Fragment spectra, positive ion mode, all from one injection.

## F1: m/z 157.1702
58.069/40 81.047/7 82.054/8 83.062/9 83.088/5 84.082/23[C5H10N+ (loss of C4H11N)] 93.044/10 98.976/8 110.072/33 111.075/4 140.143/100[C9H18N+ (loss of NH3)] 141.148/6 157.169/33[C9H21N2+ precursor]
Which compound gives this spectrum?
Tentatively 4-Amino-2,2,6,6-tetramethylpyridine, CC1(C)CC(N)CC(C)(C)N1 (C9H20N2, [M+H]+). Eluted at 0.2 min.
Structure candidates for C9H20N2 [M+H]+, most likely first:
4-Amino-2,2,6,6-tetramethylpyridine, CC1(C)CC(N)CC(C)(C)N1, p=0.50
other, p=0.50

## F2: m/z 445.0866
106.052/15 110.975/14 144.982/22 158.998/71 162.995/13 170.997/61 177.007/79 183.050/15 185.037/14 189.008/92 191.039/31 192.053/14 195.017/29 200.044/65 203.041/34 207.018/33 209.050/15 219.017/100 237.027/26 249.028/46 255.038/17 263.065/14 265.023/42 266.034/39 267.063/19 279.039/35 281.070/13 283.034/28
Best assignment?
Neutral losses: C6H10O5 to 283.034, C6H12O6 to 265.023. Eluted at 0.2 min.

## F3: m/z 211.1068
81.046/3 95.057/3 105.034/16[C7H5O+] 121.039/4[C6H5N2O+ (loss of C4H10O2)] 123.055/8[C6H7N2O+ (loss of C4H8O2)] 139.050/6[C6H7N2O2+ (loss of C4H8O)] 149.060/10[C9H9O2+ (loss of CH6N2O)] 151.087/100[C8H11N2O+ (loss of C2H4O2)] 152.089/8 165.103/7[C9H13N2O+ (loss of CH2O2)] 193.097/20[C10H13N2O2+ (loss of H2O)] 209.092/3 211.108/8[C10H15N2O3+ precursor]
What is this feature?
Tentative composition C10H15N2O3+. Eluted at 0.4 min.

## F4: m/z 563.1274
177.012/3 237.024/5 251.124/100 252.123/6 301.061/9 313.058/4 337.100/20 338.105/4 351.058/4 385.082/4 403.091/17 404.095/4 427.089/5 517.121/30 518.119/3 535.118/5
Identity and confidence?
Candidate ion formulas, none certain: C28H23N2O11+ 0.11. Neutral losses: CH2O2 to 517.121. Eluted at 2.6 min.

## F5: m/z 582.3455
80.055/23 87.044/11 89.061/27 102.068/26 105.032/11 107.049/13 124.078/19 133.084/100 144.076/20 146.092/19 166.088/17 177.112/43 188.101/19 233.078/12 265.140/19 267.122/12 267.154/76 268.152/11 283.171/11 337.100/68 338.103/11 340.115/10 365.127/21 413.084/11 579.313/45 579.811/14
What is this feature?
Fragments with one fitting formula: 89.061 C4H9O2+, 87.044 C4H7O2+. Eluted at 4.1 min.

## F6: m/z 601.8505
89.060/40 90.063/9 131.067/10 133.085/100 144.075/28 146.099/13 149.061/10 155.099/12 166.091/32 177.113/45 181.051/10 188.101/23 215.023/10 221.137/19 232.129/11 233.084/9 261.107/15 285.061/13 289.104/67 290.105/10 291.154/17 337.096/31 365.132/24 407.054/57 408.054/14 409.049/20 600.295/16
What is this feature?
Fragments with one fitting formula: 144.075 C5H10N3O2+, 89.060 C4H9O2+. Eluted at 4.1 min.

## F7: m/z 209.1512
77.040/4[C6H5+] 95.050/12[C6H7O+] 105.033/100[C7H5O+] 106.039/8 115.006/4 149.058/49
Which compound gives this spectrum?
Tentative composition C13H21O2+. This scan alone may not settle the call. Eluted at 4.2 min.

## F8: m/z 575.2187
261.107/31 262.111/3 337.101/100[C18H18NaO5+] 338.105/19 365.132/5[C20H22NaO5+]
What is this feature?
Tentative composition C31H36NaO9+. Eluted at 4.4 min.

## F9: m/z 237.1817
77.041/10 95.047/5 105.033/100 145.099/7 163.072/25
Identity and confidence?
Candidate ion formulas, none certain: C10H25N2O4+ 0.13. Eluted at 5.2 min.

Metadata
Organism or sample type: Homo sapiens
Acquired on: maXis
Study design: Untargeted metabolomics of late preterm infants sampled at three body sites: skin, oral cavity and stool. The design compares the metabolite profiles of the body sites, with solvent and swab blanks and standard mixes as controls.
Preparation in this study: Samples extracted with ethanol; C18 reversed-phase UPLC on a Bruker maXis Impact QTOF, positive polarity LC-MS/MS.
Material: skin swab
Method: C18 RP-UPLC maXis Impact positive mode
Clinical group: healthy late preterm infant
MassIVE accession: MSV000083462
